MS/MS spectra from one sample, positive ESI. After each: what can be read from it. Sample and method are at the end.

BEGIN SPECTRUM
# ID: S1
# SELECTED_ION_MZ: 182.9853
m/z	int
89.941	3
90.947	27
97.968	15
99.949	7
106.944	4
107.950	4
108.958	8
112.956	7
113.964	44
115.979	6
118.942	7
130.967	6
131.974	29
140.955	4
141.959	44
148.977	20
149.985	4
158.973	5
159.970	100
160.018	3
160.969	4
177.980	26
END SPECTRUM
Likely inorganic or metal-containing ion. Estimated probability 0.80. Retention 10.2 min.

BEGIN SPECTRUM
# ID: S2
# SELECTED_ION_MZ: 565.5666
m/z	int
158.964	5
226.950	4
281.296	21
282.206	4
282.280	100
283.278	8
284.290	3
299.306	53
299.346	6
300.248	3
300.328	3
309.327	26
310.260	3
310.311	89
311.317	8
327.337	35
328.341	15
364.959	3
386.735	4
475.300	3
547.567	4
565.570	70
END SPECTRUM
[M+H]+ of C36H72N2O2; probably N-[2-(hexadecanoylamino)ethyl]octadecanamide, CCCCCCCCCCCCCCCCCC(=O)NCCNC(=O)CCCCCCCCCCCCCCC or a near isomer. Estimated probability 0.72. Retention 9.6 min.
Fragment ions: 565.570: precursor; 327.337: C20H43N2O+; 310.311: C20H40NO+; 309.327: C20H41N2+; 299.306: C18H39N2O+; 282.280: C18H36NO+; 281.296: C18H37N2+
Chance of each structure for C36H72N2O2 [M+H]+: N-[2-(hexadecanoylamino)ethyl]octadecanamide, CCCCCCCCCCCCCCCCCC(=O)NCCNC(=O)CCCCCCCCCCCCCCC, p=72%; something else, p=28%

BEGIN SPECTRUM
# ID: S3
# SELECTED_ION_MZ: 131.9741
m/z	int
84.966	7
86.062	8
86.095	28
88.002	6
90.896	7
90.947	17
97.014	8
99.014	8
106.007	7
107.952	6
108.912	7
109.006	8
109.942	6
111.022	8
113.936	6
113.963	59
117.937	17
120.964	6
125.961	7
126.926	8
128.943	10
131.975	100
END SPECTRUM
Likely inorganic or metal-containing ion. This scan alone may not settle the call. Estimated probability 0.78. Retention 10.2 min.

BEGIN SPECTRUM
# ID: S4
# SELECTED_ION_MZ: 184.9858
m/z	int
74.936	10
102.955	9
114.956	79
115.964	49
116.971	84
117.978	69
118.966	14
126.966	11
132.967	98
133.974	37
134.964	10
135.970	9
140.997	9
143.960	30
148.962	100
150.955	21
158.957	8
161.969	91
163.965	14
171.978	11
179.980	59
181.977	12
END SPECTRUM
Likely inorganic or metal-containing ion. Estimated probability 0.80. Retention 10.0 min.

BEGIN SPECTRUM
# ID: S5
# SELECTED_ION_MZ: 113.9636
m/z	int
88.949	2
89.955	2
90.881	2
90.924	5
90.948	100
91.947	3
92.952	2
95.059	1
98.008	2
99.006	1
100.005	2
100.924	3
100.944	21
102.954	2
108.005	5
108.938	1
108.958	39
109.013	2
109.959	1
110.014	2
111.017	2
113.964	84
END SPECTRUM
Likely inorganic or metal-containing ion. Estimated probability 0.80. Retention 10.1 min.

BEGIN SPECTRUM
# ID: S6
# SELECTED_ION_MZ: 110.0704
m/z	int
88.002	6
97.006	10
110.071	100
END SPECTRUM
The ion is C5H8N3+. This scan alone may not settle the call. Retention 10.0 min.

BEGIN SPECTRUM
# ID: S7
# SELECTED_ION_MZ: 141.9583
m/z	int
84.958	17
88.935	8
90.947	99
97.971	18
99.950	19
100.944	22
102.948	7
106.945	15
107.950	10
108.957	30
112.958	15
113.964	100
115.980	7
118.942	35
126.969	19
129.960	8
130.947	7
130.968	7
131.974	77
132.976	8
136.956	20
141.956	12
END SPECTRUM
Likely inorganic or metal-containing ion. Estimated probability 0.80. Retention 10.2 min.

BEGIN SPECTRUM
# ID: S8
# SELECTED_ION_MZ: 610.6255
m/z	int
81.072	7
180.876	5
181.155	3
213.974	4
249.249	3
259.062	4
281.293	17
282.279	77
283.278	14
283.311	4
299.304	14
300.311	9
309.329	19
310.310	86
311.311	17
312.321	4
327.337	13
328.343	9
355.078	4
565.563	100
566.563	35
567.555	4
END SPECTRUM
Best ion formula, uncertain: C38H80N3O2+. Another ion of the same compound would help confirm this. Estimated probability 0.83. Retention 9.6 min.
Fragment ions: 566.563: C35H72N3O2+; 565.563: C36H73N2O2+; 327.337: C20H43N2O+; 310.310: C20H40NO+; 309.329: C20H41N2+; 299.304: C18H39N2O+; 282.279: C18H36NO+; 281.293: C18H37N2+

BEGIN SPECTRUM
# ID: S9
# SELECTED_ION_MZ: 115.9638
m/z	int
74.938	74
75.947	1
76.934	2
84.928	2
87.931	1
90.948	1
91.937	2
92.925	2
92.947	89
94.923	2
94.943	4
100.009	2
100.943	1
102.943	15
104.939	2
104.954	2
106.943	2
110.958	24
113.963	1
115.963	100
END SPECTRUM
Likely inorganic or metal-containing ion. Estimated probability 0.80. Retention 10.0 min.

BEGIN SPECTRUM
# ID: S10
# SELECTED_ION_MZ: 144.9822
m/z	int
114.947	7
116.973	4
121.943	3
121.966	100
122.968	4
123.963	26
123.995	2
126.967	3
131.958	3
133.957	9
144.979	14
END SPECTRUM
Likely inorganic or metal-containing ion. Estimated probability 0.80. Retention 8.7 min.

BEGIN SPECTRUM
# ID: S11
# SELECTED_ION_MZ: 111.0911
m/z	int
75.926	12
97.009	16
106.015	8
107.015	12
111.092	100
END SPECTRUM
Best ion formula, uncertain: C6H11N2+. Retention 9.9 min.

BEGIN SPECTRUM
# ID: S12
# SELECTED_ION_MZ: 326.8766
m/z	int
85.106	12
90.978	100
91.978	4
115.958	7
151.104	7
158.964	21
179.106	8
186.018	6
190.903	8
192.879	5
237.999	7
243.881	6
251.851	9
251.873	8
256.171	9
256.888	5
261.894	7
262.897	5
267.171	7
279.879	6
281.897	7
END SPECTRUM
Probably not a sample metabolite as such: salt cluster ion, C2H6O6Cl2Na4K+. This scan alone may not settle the call. Estimated probability 0.92. Retention 9.9 min.

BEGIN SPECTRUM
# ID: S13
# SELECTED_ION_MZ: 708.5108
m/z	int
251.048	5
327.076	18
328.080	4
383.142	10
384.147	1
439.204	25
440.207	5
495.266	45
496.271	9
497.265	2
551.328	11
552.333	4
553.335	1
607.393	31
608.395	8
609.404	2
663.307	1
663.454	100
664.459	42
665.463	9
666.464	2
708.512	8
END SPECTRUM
Neutral losses: C2H7N to 663.454. Ranked ion formulas (unconfirmed): C37H75NO9P+ 0.09. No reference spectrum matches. Retention 9.9 min.

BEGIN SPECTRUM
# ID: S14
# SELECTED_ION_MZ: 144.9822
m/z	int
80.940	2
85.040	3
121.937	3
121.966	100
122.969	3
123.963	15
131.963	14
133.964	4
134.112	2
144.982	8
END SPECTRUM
Likely inorganic or metal-containing ion. Estimated probability 0.80. Retention 9.8 min.

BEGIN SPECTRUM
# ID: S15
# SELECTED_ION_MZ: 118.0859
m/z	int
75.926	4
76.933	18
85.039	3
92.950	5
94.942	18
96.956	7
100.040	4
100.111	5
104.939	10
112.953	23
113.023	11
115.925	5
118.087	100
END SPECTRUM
The ion is C5H12NO2+. This scan alone may not settle the call. Retention 10.0 min.

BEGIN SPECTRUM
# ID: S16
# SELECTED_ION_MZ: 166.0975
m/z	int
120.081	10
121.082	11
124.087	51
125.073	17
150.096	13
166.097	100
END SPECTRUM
Best ion formula, uncertain: C8H12N3O+. Estimated probability 0.60. Retention 9.5 min.
Fragment ions: 166.097: precursor; 124.087: C6H10N3+

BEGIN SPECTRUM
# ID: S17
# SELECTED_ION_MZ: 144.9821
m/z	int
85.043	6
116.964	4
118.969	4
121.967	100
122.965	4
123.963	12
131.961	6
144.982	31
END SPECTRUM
Likely inorganic or metal-containing ion. Estimated probability 0.80. Retention 9.2 min.

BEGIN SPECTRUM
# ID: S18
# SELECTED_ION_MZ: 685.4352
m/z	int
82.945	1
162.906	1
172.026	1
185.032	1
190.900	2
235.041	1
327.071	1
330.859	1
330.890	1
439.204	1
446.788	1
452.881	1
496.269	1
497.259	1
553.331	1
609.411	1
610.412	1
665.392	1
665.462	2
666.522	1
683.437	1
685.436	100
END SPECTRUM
Best ion formula, uncertain: C42H63NaO4P+. Another ion of the same compound would help confirm this. Retention 9.9 min.

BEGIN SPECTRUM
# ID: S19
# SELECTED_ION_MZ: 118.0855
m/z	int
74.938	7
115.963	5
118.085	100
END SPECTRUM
Best ion formula, uncertain: C5H12NO2+. This scan alone may not settle the call. Retention 8.8 min.

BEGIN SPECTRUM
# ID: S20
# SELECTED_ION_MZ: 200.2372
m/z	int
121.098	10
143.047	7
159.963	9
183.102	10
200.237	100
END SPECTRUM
Best ion formula, uncertain: C13H30N+. Retention 9.3 min.

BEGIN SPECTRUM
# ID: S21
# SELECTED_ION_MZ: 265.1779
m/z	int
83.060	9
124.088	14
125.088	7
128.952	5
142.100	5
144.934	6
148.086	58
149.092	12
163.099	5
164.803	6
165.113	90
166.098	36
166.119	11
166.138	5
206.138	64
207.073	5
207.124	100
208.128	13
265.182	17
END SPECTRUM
Best ion formula, uncertain: C12H21N6O+. Another ion of the same compound would help confirm this. Estimated probability 0.63. Retention 10.0 min.
Fragment ions: 207.124: C10H15N4O+; 206.138: C10H16N5+; 166.098: C8H12N3O+; 165.113: C8H13N4+; 148.086: C8H10N3+; 83.060: C4H7N2+

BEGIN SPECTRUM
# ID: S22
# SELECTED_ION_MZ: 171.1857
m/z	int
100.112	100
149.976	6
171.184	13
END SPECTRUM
The ion is C10H23N2+. This scan alone may not settle the call. Estimated probability 0.97. Retention 10.0 min.
Fragment ions: 171.184: precursor; 100.112: C6H14N+

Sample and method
Species named by the depositors: Escherichia coli
Instrument: maXis 4G
Material: culture supernatant
Extract: solid-phase extraction, methanol eluate
Medium: tryptic soy broth
Title: AMG Bloom Attack
Keywords: bacteria, cultures, bloom
Repository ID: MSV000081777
